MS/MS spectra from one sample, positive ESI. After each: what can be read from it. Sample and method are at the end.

{"Id": 1, "Precursor": 827.4909, "moz": [147.115, 149.097, 243.083, 261.222, 287.126, 306.093, 315.192, 335.259, 336.262, 354.178, 487.304, 527.167, 533.272, 535.234, 535.289, 536.290, 625.446, 627.457, 643.460, 671.226, 823.423, 827.493], "abundance": [24, 21, 37, 33, 20, 20, 32, 36, 27, 25, 22, 22, 71, 23, 76, 21, 29, 22, 30, 29, 28, 1000], "assignment": ["", "C10H13O+", "C9H16NaO6+", "C18H29O+", "C15H20NaO4+", "", "C18H28NaO3+", "C21H35O3+", "", "", "", "", "C27H42NaO9+", "", "", "", "", "C37H64NaO6+", "", "", "", "C45H72NaO12+ precursor"]}
Annotation: Best ion formula, uncertain: C45H72NaO12+. A better scan would help confirm this. Confidence 0.89. Eluted at 532 s.

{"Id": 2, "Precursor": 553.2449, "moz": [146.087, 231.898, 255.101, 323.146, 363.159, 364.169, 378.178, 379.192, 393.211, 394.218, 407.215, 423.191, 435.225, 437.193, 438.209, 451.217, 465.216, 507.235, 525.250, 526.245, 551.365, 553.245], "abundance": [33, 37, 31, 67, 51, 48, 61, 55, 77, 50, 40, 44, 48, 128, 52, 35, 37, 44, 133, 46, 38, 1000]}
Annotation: Mass differences fit CO to 525.250. Formula: undetermined. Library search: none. Eluted at 514 s.

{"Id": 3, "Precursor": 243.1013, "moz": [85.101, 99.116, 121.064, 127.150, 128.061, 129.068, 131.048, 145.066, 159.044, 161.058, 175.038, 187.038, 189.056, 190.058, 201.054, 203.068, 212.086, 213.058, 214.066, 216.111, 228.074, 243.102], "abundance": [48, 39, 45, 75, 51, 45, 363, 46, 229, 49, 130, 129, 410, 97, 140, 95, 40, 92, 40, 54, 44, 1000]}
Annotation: The ion is C15H15O3+. A better scan would help confirm this. Eluted at 525 s.

{"Id": 4, "Precursor": 259.0964, "moz": [117.072, 147.042, 171.082, 174.034, 189.055, 199.074, 201.052, 202.025, 202.061, 203.033, 205.049, 213.054, 215.068, 217.050, 217.081, 226.065, 227.069, 229.050, 230.052, 241.087, 244.071, 259.097], "abundance": [17, 16, 21, 19, 104, 19, 49, 38, 23, 20, 98, 46, 25, 74, 26, 26, 99, 368, 56, 22, 44, 1000], "assignment": ["", "", "", "", "C11H9O3+ (loss of C4H6O)", "C13H11O2+ (loss of C2H4O2)", "", "C11H6O4+•", "", "", "C11H9O4+ (loss of C4H6)", "C13H9O3+ (loss of C2H6O)", "", "C12H9O4+ (loss of C3H6)", "", "", "C14H11O3+ (loss of CH4O)", "C13H9O4+ (loss of C2H6)", "", "", "", "C15H15O4+ precursor"]}
Annotation: Likely formula C15H14O4 ([M+H]+, ion C15H15O4+). Confidence 0.89. Eluted at 512 s.
Chance of each structure for C15H14O4 [M+H]+: Xanthoxyletin, COc1c2c(cc3oc(=O)ccc13)OC(C)(C)C=C2 0.24; 5-Methoxyseselin, COc1cc2c(c3oc(=O)ccc13)C=CC(C)(C)O2 0.07; something else 0.69

{"Id": 5, "Precursor": 637.2668, "moz": [165.047, 203.177, 452.187, 463.215, 471.217, 475.213, 476.175, 489.234, 499.215, 517.229, 525.393, 530.191, 545.217, 546.222, 547.233, 573.217, 574.204, 594.167, 619.254, 620.274, 635.283, 637.262], "abundance": [81, 85, 80, 96, 89, 172, 94, 90, 172, 138, 82, 84, 267, 158, 121, 258, 100, 177, 311, 194, 92, 1000], "assignment": ["", "", "C32H24N2O+•", "C34H27N2+", "", "C30H27N4O2+", "C33H22N3O+", "", "", "", "", "C29H28N3O7+", "C33H29N4O4+ (loss of C3H8O3)", "C30H32N3O7+ (loss of C6H5N)", "C33H31N4O4+ (loss of C3H6O3)", "", "", "", "C36H35N4O6+ (loss of H2O)", "", "", "C36H37N4O7+ precursor"]}
Annotation: Best ion formula, uncertain: C36H37N4O7+. A better scan would help confirm this. Confidence 0.80. Eluted at 536 s.

{"Id": 6, "Precursor": 421.2717, "moz": [98.985, 155.011, 183.042, 389.093, 419.134], "abundance": [138, 275, 1000, 48, 48], "assignment": ["H4O4P+", "C3H8O5P+", "C5H12O5P+", "", ""]}
Annotation: Best ion formula, uncertain: C21H42O6P+. A better scan would help confirm this. Confidence 0.79. Eluted at 516 s.
Chance of each structure for C21H41O6P [M+H]+: CCCCCCCCCCCCCCCC(=O)OC=CCOP(=O)(O)OCC 0.15; CCCCCCCC=CCCCCCCCCC1OCC(COP(=O)(O)O)O1 0.09; CPA(18:0/0:0), CCCCCCCCCCCCCCCCCC(=O)OCC1COP(=O)(O)O1 0.08; CCCCCCCCC=CCCCCCCCC1OCC(COP(=O)(O)O)O1 0.05; something else 0.63

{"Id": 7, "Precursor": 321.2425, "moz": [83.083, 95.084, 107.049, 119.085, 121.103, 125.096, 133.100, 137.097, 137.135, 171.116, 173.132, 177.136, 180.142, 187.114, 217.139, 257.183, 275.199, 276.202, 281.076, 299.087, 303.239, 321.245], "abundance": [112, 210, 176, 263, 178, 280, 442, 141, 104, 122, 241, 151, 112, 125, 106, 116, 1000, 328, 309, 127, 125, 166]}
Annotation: The ion is C20H33O3+. Eluted at 531 s.

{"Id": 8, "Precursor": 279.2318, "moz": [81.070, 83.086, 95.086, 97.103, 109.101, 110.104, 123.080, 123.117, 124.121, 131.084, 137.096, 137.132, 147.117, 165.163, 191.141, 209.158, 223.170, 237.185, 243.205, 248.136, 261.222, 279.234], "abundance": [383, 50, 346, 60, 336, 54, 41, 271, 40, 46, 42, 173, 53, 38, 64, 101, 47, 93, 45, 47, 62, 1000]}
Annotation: Mass differences fit H2O to 261.222, C3H6 to 237.185, C4H8 to 223.170. Ranked ion formulas (unconfirmed): C18H31O2+, score 0.93. Assuming C18H31O2+: fragment formulas: 261.222 C18H29O+, 237.185 C15H25O2+, 223.170 C14H23O2+, 165.163 C12H21+, 147.117 C11H15+, 137.132 C10H17+, 137.096 C9H13O+, 123.117 C9H15+, 123.080 C8H11O+, 109.101 C8H13+, 95.086 C7H11+, 83.086 C6H11+, 81.070 C6H9+. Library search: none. Eluted at 527 s.

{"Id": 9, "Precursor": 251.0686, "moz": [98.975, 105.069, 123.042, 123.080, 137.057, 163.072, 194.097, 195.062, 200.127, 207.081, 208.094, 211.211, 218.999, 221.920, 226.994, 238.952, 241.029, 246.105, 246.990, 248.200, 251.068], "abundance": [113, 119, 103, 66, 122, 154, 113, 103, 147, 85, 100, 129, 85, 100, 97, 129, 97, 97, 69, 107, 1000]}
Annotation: Best ion formula, uncertain: C14H12NaO3+. A better scan would help confirm this. Eluted at 536 s.

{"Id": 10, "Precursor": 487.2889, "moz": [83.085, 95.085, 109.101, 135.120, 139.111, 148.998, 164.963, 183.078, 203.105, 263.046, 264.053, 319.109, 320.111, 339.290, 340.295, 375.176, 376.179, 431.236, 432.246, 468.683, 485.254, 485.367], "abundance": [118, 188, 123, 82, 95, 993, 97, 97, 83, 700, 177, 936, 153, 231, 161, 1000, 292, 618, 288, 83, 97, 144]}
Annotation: Fragments with one fitting formula: 109.101 C8H13+, 83.085 C6H11+. Formula: undetermined. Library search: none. Eluted at 528 s.

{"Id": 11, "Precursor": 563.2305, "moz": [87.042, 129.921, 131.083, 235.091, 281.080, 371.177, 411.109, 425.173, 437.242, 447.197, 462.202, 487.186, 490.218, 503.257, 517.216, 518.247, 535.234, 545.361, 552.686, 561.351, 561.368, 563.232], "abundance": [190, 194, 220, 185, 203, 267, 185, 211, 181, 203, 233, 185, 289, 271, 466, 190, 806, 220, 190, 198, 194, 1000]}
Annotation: Best ion formula, uncertain: C33H31N4O5+. A better scan would help confirm this. Eluted at 539 s.

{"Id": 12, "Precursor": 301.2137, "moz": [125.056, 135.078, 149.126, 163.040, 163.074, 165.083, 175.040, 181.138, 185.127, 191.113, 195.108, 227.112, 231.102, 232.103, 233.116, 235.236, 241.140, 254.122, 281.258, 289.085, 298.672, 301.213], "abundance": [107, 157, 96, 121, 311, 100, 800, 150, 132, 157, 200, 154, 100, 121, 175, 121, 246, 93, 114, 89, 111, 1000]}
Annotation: The ion is C18H30NaO2+. Another ion of the same compound would help confirm this. Some main peaks are unassigned, so the spectrum may be mixed. Eluted at 531 s.

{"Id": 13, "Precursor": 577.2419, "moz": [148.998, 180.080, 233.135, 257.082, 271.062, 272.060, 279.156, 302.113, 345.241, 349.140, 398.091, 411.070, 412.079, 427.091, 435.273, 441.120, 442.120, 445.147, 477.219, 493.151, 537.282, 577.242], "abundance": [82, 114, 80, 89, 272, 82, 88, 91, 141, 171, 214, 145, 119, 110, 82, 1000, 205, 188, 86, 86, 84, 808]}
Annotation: Best ion formula, uncertain: C31H38NaO9+. A better scan would help confirm this. Eluted at 510 s.

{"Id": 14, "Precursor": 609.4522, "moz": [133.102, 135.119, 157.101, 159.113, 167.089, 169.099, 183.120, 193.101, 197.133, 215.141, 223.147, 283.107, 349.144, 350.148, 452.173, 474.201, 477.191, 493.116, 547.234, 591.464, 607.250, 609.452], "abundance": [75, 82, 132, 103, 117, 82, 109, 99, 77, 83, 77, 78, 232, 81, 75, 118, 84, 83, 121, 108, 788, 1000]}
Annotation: Best ion formula, uncertain: C39H61O5+. A better scan would help confirm this. Some main peaks are unassigned, so the spectrum may be mixed. Eluted at 521 s.

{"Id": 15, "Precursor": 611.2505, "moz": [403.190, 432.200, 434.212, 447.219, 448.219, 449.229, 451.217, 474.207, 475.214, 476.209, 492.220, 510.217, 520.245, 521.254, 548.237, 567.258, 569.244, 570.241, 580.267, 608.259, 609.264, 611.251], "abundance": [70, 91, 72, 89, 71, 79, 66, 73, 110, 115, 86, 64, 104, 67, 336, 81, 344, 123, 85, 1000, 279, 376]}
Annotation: Best ion formula, uncertain: C34H35N4O7+. Eluted at 539 s.

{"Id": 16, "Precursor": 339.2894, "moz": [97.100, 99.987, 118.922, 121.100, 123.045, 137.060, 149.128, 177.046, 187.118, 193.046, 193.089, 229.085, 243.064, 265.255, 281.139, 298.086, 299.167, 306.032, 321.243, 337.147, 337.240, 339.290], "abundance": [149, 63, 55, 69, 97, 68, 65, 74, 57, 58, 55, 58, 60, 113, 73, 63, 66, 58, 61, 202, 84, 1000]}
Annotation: The ion is C21H39O3+. A better scan would help confirm this. Eluted at 532 s.

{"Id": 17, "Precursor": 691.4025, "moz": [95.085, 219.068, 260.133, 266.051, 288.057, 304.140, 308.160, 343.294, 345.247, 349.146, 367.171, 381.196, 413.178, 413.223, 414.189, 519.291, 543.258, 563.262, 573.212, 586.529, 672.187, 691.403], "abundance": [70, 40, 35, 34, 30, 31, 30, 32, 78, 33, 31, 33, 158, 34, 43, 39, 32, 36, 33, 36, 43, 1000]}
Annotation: Best ion formula, uncertain: C36H60NaO11+. A better scan would help confirm this. Eluted at 514 s.

{"Id": 18, "Precursor": 637.2648, "moz": [435.218, 447.181, 458.214, 462.204, 463.224, 464.222, 473.197, 476.220, 490.202, 499.221, 517.221, 535.233, 545.218, 546.221, 547.224, 549.229, 564.235, 573.212, 574.214, 619.247, 621.262, 637.267], "abundance": [100, 69, 97, 70, 135, 76, 76, 70, 98, 107, 197, 73, 242, 85, 86, 80, 108, 185, 75, 136, 99, 1000], "assignment": ["", "", "C23H30N4O6+•", "", "C27H31N2O5+", "C31H30NO3+", "", "", "C32H28NO4+", "C30H31N2O5+", "", "C32H31N4O4+", "C33H29N4O4+ (loss of C3H8O3)", "", "C34H31N2O5+ (loss of C2H6N2O2)", "", "C33H32N4O5+•", "C34H29N4O5+ (loss of C2H8O2)", "", "", "", "C36H37N4O7+ precursor"]}
Annotation: Best ion formula, uncertain: C36H37N4O7+. Likely class: Tetrapyrroles and derivatives. Confidence 0.68. Eluted at 513 s.

{"Id": 19, "Precursor": 439.2823, "moz": [98.984, 127.015, 155.010, 183.042, 184.045, 201.052, 313.274, 314.278, 421.273, 422.277], "abundance": [80, 94, 220, 1000, 49, 147, 854, 182, 168, 42], "assignment": ["H4O4P+", "C2H8O4P+", "C3H8O5P+", "C5H12O5P+", "", "C5H14O6P+", "C19H37O3+", "", "", ""]}
Annotation: [M+H]+ of C21H43O7P; a weak lead is CCCCCCCCCCCCCCCC(=O)OCC(O)COP(=O)(O)OCC or something close to it. Likely class: Glycerophospholipids. Confidence 0.67. Eluted at 520 s.
Chance of each structure for C21H43O7P [M+H]+: CCCCCCCCCCCCCCCC(=O)OCC(O)COP(=O)(O)OCC 0.67; CCCCCCCCCCCCCCCC(=O)OCC(O)COP(=O)(OC)OC 0.07; something else 0.26

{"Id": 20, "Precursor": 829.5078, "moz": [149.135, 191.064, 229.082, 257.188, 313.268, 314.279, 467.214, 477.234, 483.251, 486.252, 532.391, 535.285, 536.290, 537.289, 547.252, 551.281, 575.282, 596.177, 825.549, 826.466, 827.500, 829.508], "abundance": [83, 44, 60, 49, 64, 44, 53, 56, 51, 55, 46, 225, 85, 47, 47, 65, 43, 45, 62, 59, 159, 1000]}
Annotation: Best ion formula, uncertain: C45H74NaO12+. A better scan would help confirm this. Eluted at 523 s.

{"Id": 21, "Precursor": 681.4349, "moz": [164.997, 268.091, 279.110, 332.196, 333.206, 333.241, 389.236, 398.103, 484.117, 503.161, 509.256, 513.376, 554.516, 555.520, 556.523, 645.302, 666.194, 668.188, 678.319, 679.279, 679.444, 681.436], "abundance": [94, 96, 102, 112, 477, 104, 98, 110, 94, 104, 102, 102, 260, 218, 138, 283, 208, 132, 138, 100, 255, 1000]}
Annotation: Best ion formula, uncertain: C39H62NaO8+. A better scan would help confirm this. Eluted at 538 s.

{"Id": 22, "Precursor": 355.2834, "moz": [81.070, 95.086, 97.100, 109.103, 111.114, 121.102, 123.116, 133.104, 135.117, 137.132, 149.133, 151.148, 155.144, 163.150, 165.162, 175.148, 245.228, 246.232, 263.237, 264.237, 337.272, 355.284], "abundance": [200, 70, 76, 107, 70, 185, 391, 75, 120, 86, 82, 164, 71, 141, 77, 84, 481, 83, 1000, 251, 458, 150], "assignment": ["C6H9+", "C7H11+", "", "", "", "C9H13+", "C9H15+", "", "C10H15+", "C10H17+", "C11H17+", "C11H19+", "", "", "", "C13H19+", "", "", "C18H31O+ (loss of C3H8O3)", "", "", "C21H39O4+ precursor"]}
Annotation: Likely the lipid MG 18:2 (C21H38O4, [M+H]+). A better scan would help confirm this. Confidence 0.83. Eluted at 525 s.

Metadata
Species: Citrus sinensis
Acquired on: maXis 4G
Preparation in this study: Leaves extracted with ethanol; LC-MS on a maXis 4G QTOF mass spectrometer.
Method: maXis 4G LC-MS
Material: leaf
Extract: ethanol
Study: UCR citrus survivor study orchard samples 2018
